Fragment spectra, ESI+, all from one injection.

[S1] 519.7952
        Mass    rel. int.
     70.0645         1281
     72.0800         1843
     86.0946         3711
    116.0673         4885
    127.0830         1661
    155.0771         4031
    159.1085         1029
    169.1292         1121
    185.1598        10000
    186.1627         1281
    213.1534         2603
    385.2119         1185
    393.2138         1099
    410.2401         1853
Fragments with one fitting formula: 72.0800 C4H10N+, 70.0645 C4H8N+. tR 3.8 min.

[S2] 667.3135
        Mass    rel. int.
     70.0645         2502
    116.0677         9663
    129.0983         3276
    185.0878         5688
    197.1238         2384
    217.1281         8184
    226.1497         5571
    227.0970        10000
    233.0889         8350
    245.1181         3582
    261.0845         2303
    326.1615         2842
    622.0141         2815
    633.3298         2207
Fragments with one fitting formula: 70.0645 C4H8N+. tR 3.9 min.

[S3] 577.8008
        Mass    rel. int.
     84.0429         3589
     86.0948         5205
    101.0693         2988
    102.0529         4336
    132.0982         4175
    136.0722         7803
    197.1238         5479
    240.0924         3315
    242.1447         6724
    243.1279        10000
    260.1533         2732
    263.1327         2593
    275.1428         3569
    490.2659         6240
Unknown. tR 3.9 min.

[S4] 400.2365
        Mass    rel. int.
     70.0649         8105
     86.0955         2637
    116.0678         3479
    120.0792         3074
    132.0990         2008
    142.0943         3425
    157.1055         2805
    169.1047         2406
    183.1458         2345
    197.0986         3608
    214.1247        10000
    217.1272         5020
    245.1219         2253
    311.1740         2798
Fragments with one fitting formula: 70.0649 C4H8N+. tR 4.0 min.

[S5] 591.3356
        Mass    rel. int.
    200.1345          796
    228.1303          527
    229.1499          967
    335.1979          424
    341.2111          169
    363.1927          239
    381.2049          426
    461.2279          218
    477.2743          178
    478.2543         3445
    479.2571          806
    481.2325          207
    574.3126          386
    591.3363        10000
Best ion formula, uncertain: C28H48N4NaO8+. tR 4.1 min.
Fragment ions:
341.2111: C22H29O3+
363.1927: C19H27N2O5+
381.2049: C22H30NaO4+
591.3363: C28H48N4NaO8+ precursor

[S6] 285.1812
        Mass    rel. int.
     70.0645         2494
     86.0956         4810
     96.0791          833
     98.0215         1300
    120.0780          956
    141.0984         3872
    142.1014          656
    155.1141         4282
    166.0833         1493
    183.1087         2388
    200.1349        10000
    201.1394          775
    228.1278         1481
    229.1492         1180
Fragments with one fitting formula: 70.0645 C4H8N+. tR 4.1 min.

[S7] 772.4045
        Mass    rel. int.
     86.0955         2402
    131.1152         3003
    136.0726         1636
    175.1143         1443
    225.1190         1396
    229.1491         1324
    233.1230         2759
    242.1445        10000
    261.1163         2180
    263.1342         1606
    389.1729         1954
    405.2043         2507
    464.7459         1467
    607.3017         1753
Not annotated. tR 4.1 min.

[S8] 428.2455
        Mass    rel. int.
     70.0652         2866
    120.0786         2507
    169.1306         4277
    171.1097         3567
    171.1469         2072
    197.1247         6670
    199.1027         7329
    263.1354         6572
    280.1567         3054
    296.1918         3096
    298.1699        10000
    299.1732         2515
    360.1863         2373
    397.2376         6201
Fragments with one fitting formula: 70.0652 C4H8N+. tR 4.2 min.

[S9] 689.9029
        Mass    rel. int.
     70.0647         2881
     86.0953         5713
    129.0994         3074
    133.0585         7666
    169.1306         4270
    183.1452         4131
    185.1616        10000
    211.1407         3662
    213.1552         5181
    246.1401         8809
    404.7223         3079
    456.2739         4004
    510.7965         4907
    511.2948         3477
Fragments with one fitting formula: 70.0647 C4H8N+. tR 4.2 min.

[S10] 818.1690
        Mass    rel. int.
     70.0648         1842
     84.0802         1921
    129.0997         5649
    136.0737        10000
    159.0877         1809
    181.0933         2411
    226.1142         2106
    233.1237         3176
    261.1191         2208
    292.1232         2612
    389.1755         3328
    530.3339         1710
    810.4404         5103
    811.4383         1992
Fragments with one fitting formula: 84.0802 C5H10N+, 70.0648 C4H8N+. tR 4.2 min.

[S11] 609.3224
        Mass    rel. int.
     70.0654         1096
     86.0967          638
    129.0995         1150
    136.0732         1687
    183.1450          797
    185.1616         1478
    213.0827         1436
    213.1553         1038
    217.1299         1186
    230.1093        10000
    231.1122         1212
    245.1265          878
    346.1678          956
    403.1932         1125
Fragments with one fitting formula: 86.0967 C5H12N+, 70.0654 C4H8N+. tR 4.2 min.

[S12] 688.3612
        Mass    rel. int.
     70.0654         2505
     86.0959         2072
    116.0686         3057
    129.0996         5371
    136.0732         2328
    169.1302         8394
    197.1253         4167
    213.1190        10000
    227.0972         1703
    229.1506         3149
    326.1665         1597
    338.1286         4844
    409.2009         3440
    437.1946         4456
Fragments with one fitting formula: 86.0959 C5H12N+, 70.0654 C4H8N+. tR 4.3 min.

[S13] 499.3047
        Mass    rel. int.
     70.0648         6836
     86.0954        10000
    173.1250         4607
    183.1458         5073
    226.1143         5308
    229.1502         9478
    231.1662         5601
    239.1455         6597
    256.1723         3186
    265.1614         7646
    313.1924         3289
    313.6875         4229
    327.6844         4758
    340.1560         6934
Fragments with one fitting formula: 70.0648 C4H8N+. tR 4.3 min.

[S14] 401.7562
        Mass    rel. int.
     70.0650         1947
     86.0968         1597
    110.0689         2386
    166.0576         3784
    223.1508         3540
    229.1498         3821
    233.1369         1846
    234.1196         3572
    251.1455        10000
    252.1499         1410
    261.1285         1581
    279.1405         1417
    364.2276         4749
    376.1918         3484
Fragments with one fitting formula: 86.0968 C5H12N+, 70.0650 C4H8N+. tR 4.3 min.

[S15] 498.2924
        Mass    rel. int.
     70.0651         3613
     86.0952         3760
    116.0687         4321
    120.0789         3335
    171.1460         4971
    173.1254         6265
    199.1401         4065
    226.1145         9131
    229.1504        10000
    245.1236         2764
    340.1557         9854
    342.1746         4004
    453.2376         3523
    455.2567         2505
Fragments with one fitting formula: 70.0651 C4H8N+. tR 4.3 min.

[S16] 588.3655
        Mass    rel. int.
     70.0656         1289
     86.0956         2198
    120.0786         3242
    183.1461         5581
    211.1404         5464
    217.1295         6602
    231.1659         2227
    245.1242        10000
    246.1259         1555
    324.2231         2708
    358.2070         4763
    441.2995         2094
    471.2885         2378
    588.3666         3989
Fragments with one fitting formula: 86.0956 C5H12N+, 70.0656 C4H8N+. tR 4.4 min.

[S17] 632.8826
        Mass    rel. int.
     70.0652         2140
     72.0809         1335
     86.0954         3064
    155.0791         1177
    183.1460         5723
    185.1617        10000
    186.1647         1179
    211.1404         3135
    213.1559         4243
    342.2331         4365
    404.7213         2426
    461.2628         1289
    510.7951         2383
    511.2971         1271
Fragments with one fitting formula: 72.0809 C4H10N+, 70.0652 C4H8N+. tR 4.4 min.

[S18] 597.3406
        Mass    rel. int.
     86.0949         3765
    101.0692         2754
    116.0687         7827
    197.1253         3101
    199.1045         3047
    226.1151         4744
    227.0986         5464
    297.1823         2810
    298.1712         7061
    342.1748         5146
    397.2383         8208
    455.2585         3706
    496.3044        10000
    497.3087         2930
Not annotated. tR 4.4 min.

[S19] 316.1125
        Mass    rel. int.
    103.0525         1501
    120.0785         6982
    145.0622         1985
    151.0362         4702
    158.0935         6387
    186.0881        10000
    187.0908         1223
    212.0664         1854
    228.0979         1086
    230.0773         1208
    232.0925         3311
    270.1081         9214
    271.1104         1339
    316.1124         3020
Candidate ion formulas, none certain: C12H18N3O7+ 0.33. Neutral losses: CH2O2 to 270.1081. tR 4.5 min.

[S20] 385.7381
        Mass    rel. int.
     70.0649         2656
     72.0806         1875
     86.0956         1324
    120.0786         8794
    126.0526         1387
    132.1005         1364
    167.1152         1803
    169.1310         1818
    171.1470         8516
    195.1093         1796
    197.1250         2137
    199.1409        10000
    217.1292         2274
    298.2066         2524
Fragments with one fitting formula: 86.0956 C5H12N+, 72.0806 C4H10N+, 70.0649 C4H8N+. tR 4.5 min.

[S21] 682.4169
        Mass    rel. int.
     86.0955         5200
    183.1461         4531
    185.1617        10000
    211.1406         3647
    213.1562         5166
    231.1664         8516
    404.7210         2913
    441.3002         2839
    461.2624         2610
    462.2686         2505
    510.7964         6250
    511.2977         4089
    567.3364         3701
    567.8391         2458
Unknown. tR 4.5 min.

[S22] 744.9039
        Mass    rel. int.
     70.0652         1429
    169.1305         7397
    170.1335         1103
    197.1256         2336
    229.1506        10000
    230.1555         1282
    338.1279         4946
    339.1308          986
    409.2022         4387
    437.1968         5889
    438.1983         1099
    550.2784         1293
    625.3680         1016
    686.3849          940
Fragments with one fitting formula: 70.0652 C4H8N+. tR 4.5 min.

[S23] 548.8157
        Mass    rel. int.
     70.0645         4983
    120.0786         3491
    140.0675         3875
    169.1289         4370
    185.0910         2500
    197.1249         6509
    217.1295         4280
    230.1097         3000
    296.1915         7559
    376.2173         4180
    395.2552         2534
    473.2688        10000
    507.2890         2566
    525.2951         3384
Fragments with one fitting formula: 70.0645 C4H8N+. tR 4.5 min.

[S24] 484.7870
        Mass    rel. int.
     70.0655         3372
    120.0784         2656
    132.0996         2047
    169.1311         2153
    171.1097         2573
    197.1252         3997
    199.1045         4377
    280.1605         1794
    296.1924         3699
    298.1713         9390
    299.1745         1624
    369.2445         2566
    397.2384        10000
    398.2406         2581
Fragments with one fitting formula: 70.0655 C4H8N+. tR 4.6 min.

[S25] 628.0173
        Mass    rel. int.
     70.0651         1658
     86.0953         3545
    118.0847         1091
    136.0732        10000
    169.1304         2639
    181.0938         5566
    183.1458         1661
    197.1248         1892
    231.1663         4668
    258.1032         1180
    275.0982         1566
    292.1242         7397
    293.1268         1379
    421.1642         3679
Fragments with one fitting formula: 70.0651 C4H8N+. tR 4.6 min.

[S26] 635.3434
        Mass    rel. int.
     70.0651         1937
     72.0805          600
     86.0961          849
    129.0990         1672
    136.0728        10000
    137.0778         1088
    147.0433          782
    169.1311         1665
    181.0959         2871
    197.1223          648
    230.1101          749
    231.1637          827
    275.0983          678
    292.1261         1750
Fragments with one fitting formula: 86.0961 C5H12N+, 72.0805 C4H10N+, 70.0651 C4H8N+. tR 4.6 min.

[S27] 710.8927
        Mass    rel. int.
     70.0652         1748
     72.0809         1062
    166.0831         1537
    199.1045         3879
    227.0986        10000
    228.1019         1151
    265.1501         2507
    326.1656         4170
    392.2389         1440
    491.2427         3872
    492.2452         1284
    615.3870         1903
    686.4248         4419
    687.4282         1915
Fragments with one fitting formula: 72.0809 C4H10N+, 70.0652 C4H8N+. tR 4.7 min.

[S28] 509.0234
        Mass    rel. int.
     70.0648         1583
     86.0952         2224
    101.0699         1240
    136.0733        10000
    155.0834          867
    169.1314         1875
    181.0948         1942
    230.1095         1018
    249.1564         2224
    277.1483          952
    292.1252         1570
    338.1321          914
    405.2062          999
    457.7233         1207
Fragments with one fitting formula: 70.0648 C4H8N+. tR 4.7 min.

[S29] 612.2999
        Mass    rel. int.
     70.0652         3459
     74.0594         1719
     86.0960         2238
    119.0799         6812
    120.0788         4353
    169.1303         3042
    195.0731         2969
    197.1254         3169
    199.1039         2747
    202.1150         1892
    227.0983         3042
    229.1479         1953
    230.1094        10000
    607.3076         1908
Fragments with one fitting formula: 86.0960 C5H12N+, 74.0594 C3H8NO+, 70.0652 C4H8N+. tR 4.7 min.

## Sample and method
Source given for the study: food metagenome
Acquired on: maXis
Study design: Untargeted LC-MS/MS metabolomics of simple and complex foods extracted in ethanol, part of a global food survey (plate 1). Samples were run at different dilutions alongside solvent blanks and standard mixes.
Preparation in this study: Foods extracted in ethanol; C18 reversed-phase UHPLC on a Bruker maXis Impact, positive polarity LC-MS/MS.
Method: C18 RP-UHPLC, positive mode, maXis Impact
Dose: 10x dilution
Material: food
Extract: ethanol
Project: FOOD Project - Plate 1
